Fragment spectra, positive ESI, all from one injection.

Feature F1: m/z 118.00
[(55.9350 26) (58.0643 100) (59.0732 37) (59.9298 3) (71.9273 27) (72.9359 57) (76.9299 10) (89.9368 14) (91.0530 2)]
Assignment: Reads as inorganic or metal-containing ion. (p = 0.80). RT = 8.6 min

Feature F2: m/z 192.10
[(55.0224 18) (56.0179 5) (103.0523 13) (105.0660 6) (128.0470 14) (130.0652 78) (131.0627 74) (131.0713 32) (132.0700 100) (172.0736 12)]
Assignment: Reads as inorganic or metal-containing ion. This scan alone may not settle the call. (p = 0.78). RT = 8.6 min

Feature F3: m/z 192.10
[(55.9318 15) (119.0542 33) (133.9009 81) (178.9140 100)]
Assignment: Reads as inorganic or metal-containing ion. This scan alone may not settle the call. (p = 0.78). RT = 8.5 min

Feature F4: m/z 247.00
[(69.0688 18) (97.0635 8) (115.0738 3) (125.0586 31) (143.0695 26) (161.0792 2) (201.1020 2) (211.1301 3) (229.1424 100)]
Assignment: Reads as inorganic or metal-containing ion. This scan alone may not settle the call. (p = 0.78). RT = 8.5 min

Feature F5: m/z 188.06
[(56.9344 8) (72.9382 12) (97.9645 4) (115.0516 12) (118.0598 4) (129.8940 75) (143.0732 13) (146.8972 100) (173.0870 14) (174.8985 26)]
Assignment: Reads as inorganic or metal-containing ion. (p = 0.80). RT = 8.5 min

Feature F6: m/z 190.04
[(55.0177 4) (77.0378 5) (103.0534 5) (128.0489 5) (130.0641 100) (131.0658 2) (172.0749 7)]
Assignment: Reads as inorganic or metal-containing ion. This scan alone may not settle the call. (p = 0.78). RT = 8.6 min

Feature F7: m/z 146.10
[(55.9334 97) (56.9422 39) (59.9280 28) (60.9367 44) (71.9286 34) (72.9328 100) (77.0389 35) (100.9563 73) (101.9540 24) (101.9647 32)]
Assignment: Reads as inorganic or metal-containing ion. (p = 0.80). RT = 8.6 min

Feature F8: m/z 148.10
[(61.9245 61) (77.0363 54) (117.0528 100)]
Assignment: Reads as inorganic or metal-containing ion. This scan alone may not settle the call. (p = 0.78). RT = 8.5 min

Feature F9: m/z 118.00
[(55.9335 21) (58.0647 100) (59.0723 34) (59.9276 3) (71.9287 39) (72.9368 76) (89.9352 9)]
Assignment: Reads as inorganic or metal-containing ion. (p = 0.80). RT = 8.5 min

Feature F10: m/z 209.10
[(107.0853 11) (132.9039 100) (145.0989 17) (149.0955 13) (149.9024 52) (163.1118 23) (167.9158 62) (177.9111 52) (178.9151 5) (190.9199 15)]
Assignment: Reads as inorganic or metal-containing ion. (p = 0.80). RT = 8.6 min

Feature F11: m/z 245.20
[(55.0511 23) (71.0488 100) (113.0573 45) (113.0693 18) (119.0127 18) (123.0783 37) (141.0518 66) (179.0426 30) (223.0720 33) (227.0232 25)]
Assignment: Reads as inorganic or metal-containing ion. This scan alone may not settle the call. (p = 0.78). RT = 8.6 min

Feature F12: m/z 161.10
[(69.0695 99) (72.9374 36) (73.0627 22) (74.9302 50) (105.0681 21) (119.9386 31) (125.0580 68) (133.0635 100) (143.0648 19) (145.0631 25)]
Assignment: Reads as inorganic or metal-containing ion. This scan alone may not settle the call. (p = 0.78). RT = 8.5 min

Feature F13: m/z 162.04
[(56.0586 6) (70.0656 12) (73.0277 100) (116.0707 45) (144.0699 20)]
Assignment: Formula: undetermined. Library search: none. RT = 8.6 min

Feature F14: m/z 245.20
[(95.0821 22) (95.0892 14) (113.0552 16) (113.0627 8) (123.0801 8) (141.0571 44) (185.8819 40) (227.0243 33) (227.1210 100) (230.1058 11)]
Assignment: Reads as inorganic or metal-containing ion. This scan alone may not settle the call. (p = 0.78). RT = 8.5 min

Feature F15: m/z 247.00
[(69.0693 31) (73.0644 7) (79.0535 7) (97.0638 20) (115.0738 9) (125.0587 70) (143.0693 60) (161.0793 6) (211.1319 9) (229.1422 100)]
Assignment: Reads as inorganic or metal-containing ion. This scan alone may not settle the call. (p = 0.78). RT = 8.5 min

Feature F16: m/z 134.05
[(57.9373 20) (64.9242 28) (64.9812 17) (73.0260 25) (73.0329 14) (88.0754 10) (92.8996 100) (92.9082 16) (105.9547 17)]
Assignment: Reads as inorganic or metal-containing ion. This scan alone may not settle the call. (p = 0.78). RT = 8.5 min

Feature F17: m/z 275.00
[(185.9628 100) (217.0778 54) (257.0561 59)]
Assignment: Reads as inorganic or metal-containing ion. This scan alone may not settle the call. (p = 0.78). RT = 8.5 min

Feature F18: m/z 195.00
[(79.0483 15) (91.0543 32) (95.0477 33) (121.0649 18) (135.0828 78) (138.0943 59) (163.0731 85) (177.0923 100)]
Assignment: Formula: undetermined. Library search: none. RT = 8.5 min

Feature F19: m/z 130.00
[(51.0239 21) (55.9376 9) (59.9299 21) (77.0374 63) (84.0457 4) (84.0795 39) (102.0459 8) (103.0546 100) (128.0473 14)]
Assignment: Reads as inorganic or metal-containing ion. This scan alone may not settle the call. (p = 0.78). RT = 8.5 min

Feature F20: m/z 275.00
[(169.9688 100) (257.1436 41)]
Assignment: Reads as inorganic or metal-containing ion. This scan alone may not settle the call. (p = 0.78). RT = 8.5 min

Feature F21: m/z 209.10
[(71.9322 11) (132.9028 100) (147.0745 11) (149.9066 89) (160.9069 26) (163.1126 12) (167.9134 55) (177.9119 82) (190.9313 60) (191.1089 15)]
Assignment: Reads as inorganic or metal-containing ion. (p = 0.80). RT = 8.5 min

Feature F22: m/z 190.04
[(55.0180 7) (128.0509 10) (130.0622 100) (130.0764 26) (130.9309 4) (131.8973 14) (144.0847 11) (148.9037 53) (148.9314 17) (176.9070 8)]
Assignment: Reads as inorganic or metal-containing ion. This scan alone may not settle the call. (p = 0.78). RT = 8.5 min

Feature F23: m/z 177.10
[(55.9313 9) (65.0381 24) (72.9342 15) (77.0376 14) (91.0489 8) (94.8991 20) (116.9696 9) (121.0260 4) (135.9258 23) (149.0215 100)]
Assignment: Reads as inorganic or metal-containing ion. This scan alone may not settle the call. (p = 0.78). RT = 8.5 min

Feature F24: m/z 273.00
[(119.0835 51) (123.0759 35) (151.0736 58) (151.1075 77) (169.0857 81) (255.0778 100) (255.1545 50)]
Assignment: Reads as inorganic or metal-containing ion. This scan alone may not settle the call. (p = 0.78). RT = 8.5 min

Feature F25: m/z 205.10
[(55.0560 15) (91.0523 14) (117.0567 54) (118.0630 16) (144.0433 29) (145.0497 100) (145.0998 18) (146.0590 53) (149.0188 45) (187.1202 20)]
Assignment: Reads as inorganic or metal-containing ion. This scan alone may not settle the call. (p = 0.78). RT = 8.6 min

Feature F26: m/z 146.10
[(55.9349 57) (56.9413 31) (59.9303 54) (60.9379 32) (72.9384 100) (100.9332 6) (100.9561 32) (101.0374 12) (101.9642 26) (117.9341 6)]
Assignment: Reads as inorganic or metal-containing ion. (p = 0.80). RT = 8.5 min

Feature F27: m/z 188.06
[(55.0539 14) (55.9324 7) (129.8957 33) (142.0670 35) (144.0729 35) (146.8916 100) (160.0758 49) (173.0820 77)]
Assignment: Reads as inorganic or metal-containing ion. This scan alone may not settle the call. (p = 0.78). RT = 8.6 min

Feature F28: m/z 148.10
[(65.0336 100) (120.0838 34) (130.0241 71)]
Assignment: Reads as inorganic or metal-containing ion. This scan alone may not settle the call. (p = 0.76). RT = 8.6 min

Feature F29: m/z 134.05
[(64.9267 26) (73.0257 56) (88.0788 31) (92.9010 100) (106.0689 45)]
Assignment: Reads as inorganic or metal-containing ion. This scan alone may not settle the call. (p = 0.78). RT = 8.6 min

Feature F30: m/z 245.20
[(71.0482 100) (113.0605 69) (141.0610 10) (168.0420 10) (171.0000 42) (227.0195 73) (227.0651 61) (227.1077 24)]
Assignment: Reads as inorganic or metal-containing ion. This scan alone may not settle the call. (p = 0.78). RT = 8.5 min

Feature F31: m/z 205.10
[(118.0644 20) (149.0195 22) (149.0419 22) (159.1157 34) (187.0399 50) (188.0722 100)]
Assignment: Reads as inorganic or metal-containing ion. This scan alone may not settle the call. (p = 0.78). RT = 8.5 min

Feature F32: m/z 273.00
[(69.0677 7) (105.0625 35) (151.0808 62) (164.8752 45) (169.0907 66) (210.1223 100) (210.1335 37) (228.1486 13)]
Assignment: Reads as inorganic or metal-containing ion. This scan alone may not settle the call. (p = 0.78). RT = 8.5 min

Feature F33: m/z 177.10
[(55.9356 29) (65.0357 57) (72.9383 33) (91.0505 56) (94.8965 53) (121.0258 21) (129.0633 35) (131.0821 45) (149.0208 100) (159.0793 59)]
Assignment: Reads as inorganic or metal-containing ion. This scan alone may not settle the call. (p = 0.78). RT = 8.6 min

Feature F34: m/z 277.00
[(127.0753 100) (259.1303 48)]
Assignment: Reads as inorganic or metal-containing ion. This scan alone may not settle the call. (p = 0.78). RT = 8.5 min

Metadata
Organism: Mus musculus
MS platform: ABI Sciex 5600 TripleTOF
Study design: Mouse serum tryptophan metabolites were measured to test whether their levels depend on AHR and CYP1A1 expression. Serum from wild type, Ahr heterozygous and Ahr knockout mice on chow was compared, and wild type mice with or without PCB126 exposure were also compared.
Treatment: none (chow diet)
Material: serum
Genotype: Ahr heterozygous (Ahr+/-)
Run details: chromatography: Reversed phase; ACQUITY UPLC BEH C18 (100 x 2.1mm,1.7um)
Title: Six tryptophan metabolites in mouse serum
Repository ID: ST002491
